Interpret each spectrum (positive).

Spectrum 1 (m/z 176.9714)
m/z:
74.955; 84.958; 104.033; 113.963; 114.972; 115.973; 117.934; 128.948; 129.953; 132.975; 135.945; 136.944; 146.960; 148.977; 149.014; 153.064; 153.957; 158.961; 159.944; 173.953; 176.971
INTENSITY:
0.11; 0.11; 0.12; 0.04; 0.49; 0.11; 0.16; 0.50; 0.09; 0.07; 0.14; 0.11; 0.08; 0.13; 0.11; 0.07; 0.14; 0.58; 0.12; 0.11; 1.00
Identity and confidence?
Likely inorganic or metal-containing ion. Eluted at 12.9 min.

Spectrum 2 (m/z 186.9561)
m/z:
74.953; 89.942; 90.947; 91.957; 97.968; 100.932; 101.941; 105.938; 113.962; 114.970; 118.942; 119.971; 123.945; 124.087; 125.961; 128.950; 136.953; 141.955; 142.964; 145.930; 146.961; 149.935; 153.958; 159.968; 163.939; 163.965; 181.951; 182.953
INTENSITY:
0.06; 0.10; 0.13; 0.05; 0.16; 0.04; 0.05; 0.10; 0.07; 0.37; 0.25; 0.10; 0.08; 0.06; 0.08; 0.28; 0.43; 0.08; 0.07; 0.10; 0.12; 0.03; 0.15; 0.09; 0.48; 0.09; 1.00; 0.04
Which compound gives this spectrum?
Likely inorganic or metal-containing ion. Eluted at 12.9 min.

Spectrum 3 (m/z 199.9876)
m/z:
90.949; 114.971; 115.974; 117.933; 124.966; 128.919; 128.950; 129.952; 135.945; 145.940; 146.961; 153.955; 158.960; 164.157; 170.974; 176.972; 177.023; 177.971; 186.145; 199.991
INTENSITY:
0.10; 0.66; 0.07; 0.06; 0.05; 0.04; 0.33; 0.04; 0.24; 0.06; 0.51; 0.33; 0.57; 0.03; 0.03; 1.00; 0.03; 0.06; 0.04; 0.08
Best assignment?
Likely inorganic or metal-containing ion. Eluted at 12.9 min.

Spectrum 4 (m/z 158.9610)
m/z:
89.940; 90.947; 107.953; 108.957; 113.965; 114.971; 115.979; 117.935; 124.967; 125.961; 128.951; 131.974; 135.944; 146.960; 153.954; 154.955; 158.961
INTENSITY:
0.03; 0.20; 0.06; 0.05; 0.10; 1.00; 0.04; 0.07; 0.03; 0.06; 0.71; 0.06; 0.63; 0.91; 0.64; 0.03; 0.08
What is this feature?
Likely inorganic or metal-containing ion. Eluted at 12.9 min.

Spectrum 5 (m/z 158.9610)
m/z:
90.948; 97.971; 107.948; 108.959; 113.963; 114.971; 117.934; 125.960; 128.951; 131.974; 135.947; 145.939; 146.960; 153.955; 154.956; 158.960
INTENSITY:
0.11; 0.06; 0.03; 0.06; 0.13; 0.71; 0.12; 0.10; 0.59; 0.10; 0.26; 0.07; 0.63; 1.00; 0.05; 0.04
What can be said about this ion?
Likely inorganic or metal-containing ion. Eluted at 12.9 min.

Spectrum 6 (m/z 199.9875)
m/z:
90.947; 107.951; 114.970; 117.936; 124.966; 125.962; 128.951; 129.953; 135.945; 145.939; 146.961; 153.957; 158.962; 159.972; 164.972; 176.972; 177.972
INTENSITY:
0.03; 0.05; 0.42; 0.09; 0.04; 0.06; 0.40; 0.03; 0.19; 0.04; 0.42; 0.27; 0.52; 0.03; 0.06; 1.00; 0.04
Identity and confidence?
Likely inorganic or metal-containing ion. Eluted at 13.0 min.

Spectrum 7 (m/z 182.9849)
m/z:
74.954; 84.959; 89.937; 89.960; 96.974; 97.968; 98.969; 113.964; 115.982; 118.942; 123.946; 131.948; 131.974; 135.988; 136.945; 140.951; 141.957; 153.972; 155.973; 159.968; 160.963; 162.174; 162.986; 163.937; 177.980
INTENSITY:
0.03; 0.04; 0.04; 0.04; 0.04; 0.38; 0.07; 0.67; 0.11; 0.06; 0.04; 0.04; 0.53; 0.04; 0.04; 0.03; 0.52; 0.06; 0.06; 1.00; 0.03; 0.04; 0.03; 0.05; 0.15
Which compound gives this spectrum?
Likely inorganic or metal-containing ion. Eluted at 13.0 min.

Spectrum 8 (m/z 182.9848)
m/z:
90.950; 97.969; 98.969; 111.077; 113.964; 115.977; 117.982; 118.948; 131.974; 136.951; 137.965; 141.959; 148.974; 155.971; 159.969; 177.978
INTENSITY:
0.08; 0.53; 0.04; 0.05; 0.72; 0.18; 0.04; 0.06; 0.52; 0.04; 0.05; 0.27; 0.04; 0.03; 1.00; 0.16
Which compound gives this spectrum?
Likely inorganic or metal-containing ion. Eluted at 13.0 min.

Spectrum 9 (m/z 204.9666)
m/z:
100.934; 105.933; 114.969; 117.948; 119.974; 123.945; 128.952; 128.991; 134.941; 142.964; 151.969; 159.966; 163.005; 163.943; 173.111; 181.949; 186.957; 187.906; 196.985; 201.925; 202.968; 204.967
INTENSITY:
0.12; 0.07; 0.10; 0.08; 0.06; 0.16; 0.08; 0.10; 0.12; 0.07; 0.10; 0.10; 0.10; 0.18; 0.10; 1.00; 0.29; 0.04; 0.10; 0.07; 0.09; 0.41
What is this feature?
Likely inorganic or metal-containing ion. A better scan would help confirm this. Eluted at 13.0 min.

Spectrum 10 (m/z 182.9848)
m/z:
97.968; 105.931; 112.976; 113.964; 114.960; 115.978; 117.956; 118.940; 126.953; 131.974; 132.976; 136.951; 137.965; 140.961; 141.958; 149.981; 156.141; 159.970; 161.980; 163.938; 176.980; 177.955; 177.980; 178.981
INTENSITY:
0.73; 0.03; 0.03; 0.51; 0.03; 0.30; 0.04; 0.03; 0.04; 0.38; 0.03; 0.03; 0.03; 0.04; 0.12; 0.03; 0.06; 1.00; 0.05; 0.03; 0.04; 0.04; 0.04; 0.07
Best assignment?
Likely inorganic or metal-containing ion. Eluted at 13.0 min.

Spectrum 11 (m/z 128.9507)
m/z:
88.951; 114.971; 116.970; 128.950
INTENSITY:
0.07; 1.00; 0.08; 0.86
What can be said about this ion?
Ion formula probably C2H3Cl2O2+. A better scan would help confirm this. Much of the strong signal is not assigned to this ion. Eluted at 13.0 min.

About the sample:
Sample origin: Homo sapiens
Mass spectrometer: maXis
Extract: 90% ethanol
Material: feces (swab extract)
Data set: AMG 500 09202016
Accession: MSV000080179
